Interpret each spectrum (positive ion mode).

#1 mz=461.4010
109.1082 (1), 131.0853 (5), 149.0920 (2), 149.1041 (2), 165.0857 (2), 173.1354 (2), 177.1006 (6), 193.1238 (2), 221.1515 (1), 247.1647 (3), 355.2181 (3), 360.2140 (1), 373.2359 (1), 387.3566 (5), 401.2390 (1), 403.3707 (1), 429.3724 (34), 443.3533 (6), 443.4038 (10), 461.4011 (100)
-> Best ion formula, uncertain: C30H53O3+. This scan alone may not settle the call. (p = 0.72). Observed at 325 s.
Ranked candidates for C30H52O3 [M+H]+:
COC1(OC)CCC2(C)C(C1)C(=O)CC1C2CCC2(C)C(C(C)CCC(C)C(C)C)CCC12, p=10%
COC1Cc2c(C)c(O)c(C)c(C)c2OC1(C)CCCC(C)CCCC(C)CCCC(C)C, p=8%
COCc1c(C)c(C)c(O)c2c1OC(C)(CCCC(C)CCCC(C)CCCC(C)C)CC2, p=5%
something else, p=77%
Assigned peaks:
m/z 131.0853 C10H11+
m/z 193.1238 C12H17O2+
m/z 429.3724 C29H49O2+ loss of CH4O
m/z 461.4011 C30H53O3+ precursor

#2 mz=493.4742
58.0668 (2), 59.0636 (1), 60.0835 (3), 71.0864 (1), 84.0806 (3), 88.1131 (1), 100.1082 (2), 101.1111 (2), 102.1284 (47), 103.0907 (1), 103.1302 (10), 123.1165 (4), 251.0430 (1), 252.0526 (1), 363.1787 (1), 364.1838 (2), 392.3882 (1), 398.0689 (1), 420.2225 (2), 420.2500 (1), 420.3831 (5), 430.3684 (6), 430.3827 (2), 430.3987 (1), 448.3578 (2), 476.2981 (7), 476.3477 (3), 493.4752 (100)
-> By mass alone: 123.1165 C9H15+, 102.1284 C6H16N+, 84.0806 C5H10N+. Candidate ion formulas, none certain: C31H61N2O2+ (score 0.27, explains 36%). Observed at 326 s.

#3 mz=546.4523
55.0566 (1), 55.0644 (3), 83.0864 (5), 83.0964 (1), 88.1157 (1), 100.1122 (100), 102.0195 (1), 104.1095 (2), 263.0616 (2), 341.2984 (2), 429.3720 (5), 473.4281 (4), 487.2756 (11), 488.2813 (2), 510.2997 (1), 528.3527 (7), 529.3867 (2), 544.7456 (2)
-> Candidate ion formulas, none certain: C34H60NO4+ (score 0.51, explains 41%). Under C34H60NO4+: main product ions: 429.3720 C29H49O2+, 100.1122 C6H14N+, 83.0864 C6H11+. Observed at 327 s.

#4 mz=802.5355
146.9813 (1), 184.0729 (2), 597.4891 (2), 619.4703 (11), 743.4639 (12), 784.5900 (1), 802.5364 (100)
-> Likely the lipid PC 36:5 (C44H78NO8P, [M+Na]+). (p = 0.86). Observed at 332 s.
Assigned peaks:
m/z 146.9813 C2H5NaO4P+
m/z 743.4639 C41H69NaO8P+ loss of C3H9N
m/z 802.5364 C44H78NNaO8P+ precursor

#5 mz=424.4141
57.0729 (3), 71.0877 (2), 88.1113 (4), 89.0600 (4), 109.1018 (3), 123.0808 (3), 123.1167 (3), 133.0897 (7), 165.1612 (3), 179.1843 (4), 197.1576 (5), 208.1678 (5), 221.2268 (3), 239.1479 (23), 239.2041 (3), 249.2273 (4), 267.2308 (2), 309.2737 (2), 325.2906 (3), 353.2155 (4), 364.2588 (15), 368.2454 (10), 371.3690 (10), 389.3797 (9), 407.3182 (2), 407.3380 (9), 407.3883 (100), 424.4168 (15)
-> Best ion formula, uncertain: C27H54NO2+. (p = 0.78). Observed at 335 s.
Assigned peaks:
m/z 88.1113 C5H14N+
m/z 371.3690 C27H47+ loss of 2 H2O + NH3
m/z 389.3797 C27H49O+ loss of H2O + NH3
m/z 407.3883 C27H51O2+ loss of NH3
m/z 424.4168 C27H54NO2+ precursor

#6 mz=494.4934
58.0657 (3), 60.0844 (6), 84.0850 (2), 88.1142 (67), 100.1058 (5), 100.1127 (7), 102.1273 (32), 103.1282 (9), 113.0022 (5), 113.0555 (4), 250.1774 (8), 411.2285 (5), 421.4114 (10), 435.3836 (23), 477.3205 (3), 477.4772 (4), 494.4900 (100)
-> By mass alone: 102.1273 C6H16N+, 100.1127 C6H14N+. Observed at 336 s.

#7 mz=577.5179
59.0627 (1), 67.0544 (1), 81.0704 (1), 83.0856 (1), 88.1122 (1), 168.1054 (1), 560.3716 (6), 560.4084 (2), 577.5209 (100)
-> Best ion formula, uncertain: C37H69O4+. Observed at 336 s.

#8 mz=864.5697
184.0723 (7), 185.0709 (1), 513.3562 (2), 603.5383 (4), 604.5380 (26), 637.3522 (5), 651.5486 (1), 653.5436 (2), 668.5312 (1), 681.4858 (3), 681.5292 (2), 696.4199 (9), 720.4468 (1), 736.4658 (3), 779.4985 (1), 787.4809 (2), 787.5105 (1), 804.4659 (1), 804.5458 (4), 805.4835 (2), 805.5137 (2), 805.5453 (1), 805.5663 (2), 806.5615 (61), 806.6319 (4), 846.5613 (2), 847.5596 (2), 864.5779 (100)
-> Best ion formula, uncertain: C48H81NO10P+. The selected precursor is its M+2 isotope peak. Observed at 340 s.

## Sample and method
Sample origin: Mus musculus
Genotype: db/db
Health: diabetic
Enos background: +/+
Material: plasma
Project: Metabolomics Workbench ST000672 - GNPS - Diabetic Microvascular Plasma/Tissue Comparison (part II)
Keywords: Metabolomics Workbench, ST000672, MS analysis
